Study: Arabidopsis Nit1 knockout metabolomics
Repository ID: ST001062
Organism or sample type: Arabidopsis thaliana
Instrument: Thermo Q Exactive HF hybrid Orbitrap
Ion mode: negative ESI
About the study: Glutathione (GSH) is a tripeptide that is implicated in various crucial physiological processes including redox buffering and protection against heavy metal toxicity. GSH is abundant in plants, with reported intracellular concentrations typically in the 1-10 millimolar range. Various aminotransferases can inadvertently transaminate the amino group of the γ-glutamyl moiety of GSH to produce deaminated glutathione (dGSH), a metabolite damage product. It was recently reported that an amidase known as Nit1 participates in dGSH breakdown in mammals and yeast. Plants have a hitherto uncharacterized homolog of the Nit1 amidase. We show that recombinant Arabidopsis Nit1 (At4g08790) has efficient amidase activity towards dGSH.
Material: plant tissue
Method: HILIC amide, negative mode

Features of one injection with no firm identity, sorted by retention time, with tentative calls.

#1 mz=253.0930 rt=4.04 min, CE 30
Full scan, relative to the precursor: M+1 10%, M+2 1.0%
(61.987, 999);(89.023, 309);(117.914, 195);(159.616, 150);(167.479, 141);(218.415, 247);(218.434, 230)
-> Ion formula probably C9H17O8-. This scan alone may not settle the call. Much of the strong signal is not assigned to this ion.

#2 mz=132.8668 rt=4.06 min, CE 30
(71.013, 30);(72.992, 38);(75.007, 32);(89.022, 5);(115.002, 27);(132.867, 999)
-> Not annotated.

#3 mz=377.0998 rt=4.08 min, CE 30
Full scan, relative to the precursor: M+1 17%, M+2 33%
(61.987, 391);(112.987, 277) <C4HO4->;(113.024, 48) <C5H5O3->;(153.019, 351) <C7H5O4->;(154.998, 89);(167.034, 205) <C8H7O4->;(168.042, 999) <C8H8O4-•>;(169.050, 363) <C8H9O4->;(179.071, 277) <C10H11O3->;(218.952, 64);(218.972, 76);(249.730, 46);(331.103, 504)
-> Ion formula probably C16H22ClO8-. Estimated probability 0.77.

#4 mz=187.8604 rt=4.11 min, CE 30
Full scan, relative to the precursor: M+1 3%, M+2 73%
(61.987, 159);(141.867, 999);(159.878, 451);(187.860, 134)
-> Reads as inorganic or metal-containing ion. Estimated probability 0.80.

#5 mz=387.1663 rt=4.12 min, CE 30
(71.013, 31);(113.023, 37);(146.036, 100);(161.060, 94) <C10H9O2->;(163.112, 30);(164.047, 110) <C9H8O3-•>;(179.071, 989) <C10H11O3->;(181.123, 301) <C11H17O2->;(207.103, 32);(225.113, 999)
-> Ion C18H27O9-, likely [M-H]- of C18H28O9; structure open. This scan alone may not settle the call. Estimated probability 0.71. The spectrum may be mixed.

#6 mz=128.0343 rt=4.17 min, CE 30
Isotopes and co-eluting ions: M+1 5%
(82.029, 27) <C4H4NO- loss of CH2O2>;(88.934, 6);(119.888, 6);(128.034, 999) <C5H6NO3- precursor>
-> Ion formula C5H6NO3-; adduct and structure open. This scan alone may not settle the call. Estimated probability 0.96.

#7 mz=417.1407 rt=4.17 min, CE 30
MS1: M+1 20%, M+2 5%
(58.969, 44);(65.089, 41);(85.987, 46);(181.987, 54);(191.029, 60);(194.058, 243);(209.081, 999) <C11H13O4->;(224.118, 84);(343.168, 52)
-> Likely Syringin, COc1cc(C=CCO)cc(OC)c1OC1OC(CO)C(O)C(O)C1O or a close isomer (C17H24O9, [M+HCOO]-). This scan alone may not settle the call. Estimated probability 0.72.
Possible structures for C17H24O9 [M+HCOO]- (probability): Syringin, COc1cc(C=CCO)cc(OC)c1OC1OC(CO)C(O)C(O)C1O 0.72; something else 0.28

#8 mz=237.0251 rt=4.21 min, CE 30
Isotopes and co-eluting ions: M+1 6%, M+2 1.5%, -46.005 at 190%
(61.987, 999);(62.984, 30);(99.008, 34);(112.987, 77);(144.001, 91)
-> Reads as inorganic or metal-containing ion. Estimated probability 0.80.

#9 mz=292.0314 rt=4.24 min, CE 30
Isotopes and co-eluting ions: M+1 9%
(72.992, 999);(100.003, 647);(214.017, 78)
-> Reads as magnesium adduct ion (MgC11H10NO7-). Estimated probability 0.64.

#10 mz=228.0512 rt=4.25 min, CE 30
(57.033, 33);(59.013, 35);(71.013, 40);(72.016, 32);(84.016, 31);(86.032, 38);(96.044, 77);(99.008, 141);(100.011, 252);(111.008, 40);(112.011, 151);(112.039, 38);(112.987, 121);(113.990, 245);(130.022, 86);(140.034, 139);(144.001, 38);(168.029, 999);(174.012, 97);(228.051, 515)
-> Formula candidates: C9H10NO6- (53% of fragment height). If right, neutral C9H11NO6, [M-H]-. If C9H10NO6-: main product ions: 168.029 C7H6NO4-, 140.034 C6H6NO3-, 112.987 C4HO4-, 111.008 C5H3O3-, 99.008 C4H3O3-, 96.044 C5H6NO-. Losses from the precursor: C2H4O2 to 168.029. The spectrum may be mixed.

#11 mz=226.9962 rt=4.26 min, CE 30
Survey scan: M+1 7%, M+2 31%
(57.033, 138) <C3H5O->;(71.013, 149) <C3H3O2->;(73.028, 44) <C3H5O2->;(83.013, 107) <C4H3O2->;(85.028, 131) <C4H5O2->;(99.008, 999) <C4H3O3->;(111.008, 388) <C5H3O3->;(112.987, 681) <C4HO4->;(129.018, 217) <C5H5O4- loss of CH3ClO3>;(142.998, 88) <C5H3O5- loss of CH5ClO2>;(173.008, 263) <C6H5O6- loss of H3ClO>;(191.019, 41) <C6H7O7- loss of HCl>;(216.170, 32);(226.996, 133) <C6H8ClO7- precursor>
-> Ion C6H8ClO7-, likely [M-H]- of C6H9ClO7; structure open. Estimated probability 0.81.
Possible structures (probability): O=C1OC(C(O)CO)C2(O)OC12O as [M+Cl]- 0.08; 5-[(1S)-1,2-dihydroxyethyl]-4-hydroperoxyoxolane-2,3-dione, O=C1OC(C(O)CO)C(OO)C1=O as [M+Cl]- 0.07; 5-[(1S)-1,2-dihydroxyethyl]-3,3-dihydroxyoxolane-2,4-dione, O=C1OC(C(O)CO)C(=O)C1(O)O as [M+Cl]- 0.06; O=C(O)C(O)C(O)C(Cl)C(O)C(=O)O as [M-H]- (in silico) 0.04; something else 0.75

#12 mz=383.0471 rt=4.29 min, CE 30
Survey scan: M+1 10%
(53.997, 50);(57.033, 205) <C3H5O->;(61.987, 85);(71.012, 233) <C3H3O2->;(71.072, 44);(78.918, 102);(99.007, 590) <C4H3O3->;(111.008, 232) <C5H3O3->;(112.987, 579) <C4HO4->;(129.018, 335) <C5H5O4->;(142.998, 460) <C5H3O5->;(147.029, 101) <C5H7O5->;(173.009, 999) <C6H5O6->;(191.019, 219) <C6H7O7->
-> Ion formula probably C12H15O14-. Estimated probability 0.82.

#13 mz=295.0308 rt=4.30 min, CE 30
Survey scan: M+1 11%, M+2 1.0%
(59.013, 318) <C2H3O2->;(103.003, 999) <C3H3O4->
-> Ion formula probably C9H11O11-. This scan alone may not settle the call. Estimated probability 0.86.
Possible structures for C9H12O11 [M-H]- (probability): O=C1OC(O)(CO)C(=O)OC(O)(CO)C(=O)OC1CO 0.19; O=COC1OC(OC(C(=O)O)C(=O)O)C(O)C(O)C1O 0.06; something else 0.75

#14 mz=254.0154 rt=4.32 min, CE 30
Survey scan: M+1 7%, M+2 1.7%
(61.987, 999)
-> Ion formula probably C6H8NO10-. Estimated probability 0.51.

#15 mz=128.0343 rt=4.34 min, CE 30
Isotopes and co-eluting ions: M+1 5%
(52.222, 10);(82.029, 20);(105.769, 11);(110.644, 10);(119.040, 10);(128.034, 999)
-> Ion formula C5H6NO3-; adduct and structure open. This scan alone may not settle the call.

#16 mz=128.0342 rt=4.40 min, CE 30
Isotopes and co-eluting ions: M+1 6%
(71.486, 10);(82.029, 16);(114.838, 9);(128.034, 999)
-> Ion formula C5H6NO3-; adduct and structure open. This scan alone may not settle the call.
